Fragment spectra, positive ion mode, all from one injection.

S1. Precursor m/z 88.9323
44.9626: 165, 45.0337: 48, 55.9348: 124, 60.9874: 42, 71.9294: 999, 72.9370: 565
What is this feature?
Reads as inorganic or metal-containing ion.

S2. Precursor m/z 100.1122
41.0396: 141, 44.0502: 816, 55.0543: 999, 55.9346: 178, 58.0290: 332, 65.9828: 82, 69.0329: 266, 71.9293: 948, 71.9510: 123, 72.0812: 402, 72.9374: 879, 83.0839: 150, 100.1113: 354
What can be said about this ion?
Likely formula C6H13N ([M+H]+, ion C6H14N+).

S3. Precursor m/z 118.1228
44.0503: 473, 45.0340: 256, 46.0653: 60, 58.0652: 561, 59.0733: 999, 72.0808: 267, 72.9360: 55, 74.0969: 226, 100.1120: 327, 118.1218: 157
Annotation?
[M+H]+ of C6H15NO, probably N,N-Diethylethanolamine, CCN(CC)CCO. Class: Organonitrogen compounds.
Peak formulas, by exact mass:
  44.0503 C2H6N+ (loss of C4H10O)
  45.0340 C2H5O+ (loss of C4H11N)
  46.0653 C2H8N+ (loss of C4H8O)
  58.0652 C3H8N+ (loss of C3H8O)
  72.0808 C4H10N+ (loss of C2H6O)
  74.0969 C4H12N+ (loss of C2H4O)
  100.1120 C6H14N+ (loss of H2O)
  118.1218 C6H16NO+ (precursor)
Chance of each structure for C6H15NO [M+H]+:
  N,N-Diethylethanolamine, CCN(CC)CCO: 0.80
  other: 0.20

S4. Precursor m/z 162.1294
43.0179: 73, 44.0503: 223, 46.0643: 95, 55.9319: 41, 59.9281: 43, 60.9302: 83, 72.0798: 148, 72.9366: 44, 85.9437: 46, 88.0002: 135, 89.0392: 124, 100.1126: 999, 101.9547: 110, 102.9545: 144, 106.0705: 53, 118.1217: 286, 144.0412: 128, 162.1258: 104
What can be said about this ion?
Small ions: 89.0392 C7H5+, 72.0798 C4H10N+, 46.0643 C2H8N+, 44.0503 C2H6N+. No formula scored well. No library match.

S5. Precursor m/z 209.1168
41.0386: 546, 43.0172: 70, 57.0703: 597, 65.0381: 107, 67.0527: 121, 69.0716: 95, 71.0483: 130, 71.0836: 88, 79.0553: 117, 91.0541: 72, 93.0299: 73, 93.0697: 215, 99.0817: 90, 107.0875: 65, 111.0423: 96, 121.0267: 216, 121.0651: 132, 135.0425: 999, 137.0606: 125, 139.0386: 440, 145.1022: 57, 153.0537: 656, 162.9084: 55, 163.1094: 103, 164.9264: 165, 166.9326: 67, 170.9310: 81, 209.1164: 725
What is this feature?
Tentative composition C12H17O3+. This spectrum alone may not be enough to confirm it.
Peak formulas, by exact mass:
  41.0386 C3H5+
  43.0172 C2H3O+
  57.0703 C4H9+
  65.0381 C5H5+
  71.0483 C4H7O+
  91.0541 C7H7+
  93.0697 C7H9+
  121.0651 C8H9O+ (loss of C4H8O2)
  139.0386 C7H7O3+ (loss of C5H10)
  153.0537 C8H9O3+ (loss of C4H8)
  209.1164 C12H17O3+ (precursor)

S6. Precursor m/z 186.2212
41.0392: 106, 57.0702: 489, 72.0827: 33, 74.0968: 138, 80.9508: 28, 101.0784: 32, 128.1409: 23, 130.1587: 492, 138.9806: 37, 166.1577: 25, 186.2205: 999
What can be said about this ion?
Tentative composition C12H28N+. This spectrum alone may not be enough to confirm it.
Peak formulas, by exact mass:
  41.0392 C3H5+
  57.0702 C4H9+
  74.0968 C4H12N+
  130.1587 C8H20N+ (loss of C4H8)
  186.2205 C12H28N+ (precursor)

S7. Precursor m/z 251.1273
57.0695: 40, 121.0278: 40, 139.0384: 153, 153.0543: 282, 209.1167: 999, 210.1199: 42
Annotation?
Likely formula C14H18O4 ([M+H]+, ion C14H19O4+).
Peak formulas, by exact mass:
  57.0695 C4H9+
  121.0278 C7H5O2+
  139.0384 C7H7O3+
  153.0543 C8H9O3+ (loss of C6H10O)
  209.1167 C12H17O3+ (loss of C2H2O)

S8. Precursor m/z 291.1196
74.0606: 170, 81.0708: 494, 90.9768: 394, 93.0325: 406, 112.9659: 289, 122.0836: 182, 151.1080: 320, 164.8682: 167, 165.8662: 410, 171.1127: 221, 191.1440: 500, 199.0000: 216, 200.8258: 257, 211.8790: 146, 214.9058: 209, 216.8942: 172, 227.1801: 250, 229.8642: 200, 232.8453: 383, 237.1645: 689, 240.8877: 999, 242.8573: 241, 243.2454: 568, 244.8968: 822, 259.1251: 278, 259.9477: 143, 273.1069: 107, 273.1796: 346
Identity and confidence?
Small ions: 74.0606 C3H8NO+. No formula scored well. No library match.

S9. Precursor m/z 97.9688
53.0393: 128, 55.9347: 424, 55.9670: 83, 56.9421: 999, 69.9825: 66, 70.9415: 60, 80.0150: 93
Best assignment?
Reads as inorganic or metal-containing ion.

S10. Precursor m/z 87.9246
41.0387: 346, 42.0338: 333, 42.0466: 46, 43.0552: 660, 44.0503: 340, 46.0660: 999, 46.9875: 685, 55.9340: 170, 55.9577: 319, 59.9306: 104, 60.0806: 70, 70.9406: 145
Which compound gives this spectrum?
Neutral losses: CO to 59.9306. No formula scored well. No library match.

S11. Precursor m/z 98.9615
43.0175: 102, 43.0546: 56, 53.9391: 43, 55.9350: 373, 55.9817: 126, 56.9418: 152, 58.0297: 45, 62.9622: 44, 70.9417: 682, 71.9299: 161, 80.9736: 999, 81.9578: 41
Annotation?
Reads as inorganic or metal-containing ion.

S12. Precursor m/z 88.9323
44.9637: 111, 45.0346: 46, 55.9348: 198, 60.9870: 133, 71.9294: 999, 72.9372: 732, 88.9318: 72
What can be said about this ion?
Reads as inorganic or metal-containing ion.

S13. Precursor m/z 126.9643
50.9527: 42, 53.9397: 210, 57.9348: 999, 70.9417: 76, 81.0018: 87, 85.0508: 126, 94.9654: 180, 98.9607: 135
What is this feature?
Reads as inorganic or metal-containing ion.

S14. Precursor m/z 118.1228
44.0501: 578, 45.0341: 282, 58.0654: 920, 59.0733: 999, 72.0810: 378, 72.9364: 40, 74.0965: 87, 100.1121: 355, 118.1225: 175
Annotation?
[M+H]+ of C6H15NO, probably N,N-Diethylethanolamine, CCN(CC)CCO. Class: Organonitrogen compounds.
Peak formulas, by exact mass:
  44.0501 C2H6N+ (loss of C4H10O)
  45.0341 C2H5O+ (loss of C4H11N)
  58.0654 C3H8N+ (loss of C3H8O)
  72.0810 C4H10N+ (loss of C2H6O)
  74.0965 C4H12N+ (loss of C2H4O)
  100.1121 C6H14N+ (loss of H2O)
  118.1225 C6H16NO+ (precursor)
Chance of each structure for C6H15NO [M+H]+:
  N,N-Diethylethanolamine, CCN(CC)CCO: 0.80
  other: 0.20

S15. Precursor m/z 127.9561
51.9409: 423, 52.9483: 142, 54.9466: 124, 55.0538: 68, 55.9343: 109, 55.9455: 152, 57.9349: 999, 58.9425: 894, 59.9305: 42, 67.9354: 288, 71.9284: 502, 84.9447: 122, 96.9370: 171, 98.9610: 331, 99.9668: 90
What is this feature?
Reads as inorganic or metal-containing ion.

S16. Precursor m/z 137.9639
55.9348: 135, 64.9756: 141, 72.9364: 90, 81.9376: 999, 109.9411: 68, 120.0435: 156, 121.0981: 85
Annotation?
Reads as inorganic or metal-containing ion.

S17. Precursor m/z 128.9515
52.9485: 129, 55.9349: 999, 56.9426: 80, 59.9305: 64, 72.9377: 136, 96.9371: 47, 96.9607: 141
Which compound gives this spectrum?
Reads as inorganic or metal-containing ion.

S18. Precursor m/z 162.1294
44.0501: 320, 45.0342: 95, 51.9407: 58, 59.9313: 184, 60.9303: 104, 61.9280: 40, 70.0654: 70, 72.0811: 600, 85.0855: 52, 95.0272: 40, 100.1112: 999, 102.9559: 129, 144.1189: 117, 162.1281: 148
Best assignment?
Neutral losses: H2O to 144.1189. Small ions: 100.1112 C6H14N+, 72.0811 C4H10N+, 70.0654 C4H8N+, 44.0501 C2H6N+. No formula scored well. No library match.

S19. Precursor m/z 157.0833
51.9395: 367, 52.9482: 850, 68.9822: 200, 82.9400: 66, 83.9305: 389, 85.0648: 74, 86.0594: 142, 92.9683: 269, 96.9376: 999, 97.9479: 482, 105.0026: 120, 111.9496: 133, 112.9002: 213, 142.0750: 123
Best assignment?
Reads as inorganic or metal-containing ion.

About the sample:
Species: Homo sapiens
Mass spectrometer: 6545 Q-TOF LC/MS
Title: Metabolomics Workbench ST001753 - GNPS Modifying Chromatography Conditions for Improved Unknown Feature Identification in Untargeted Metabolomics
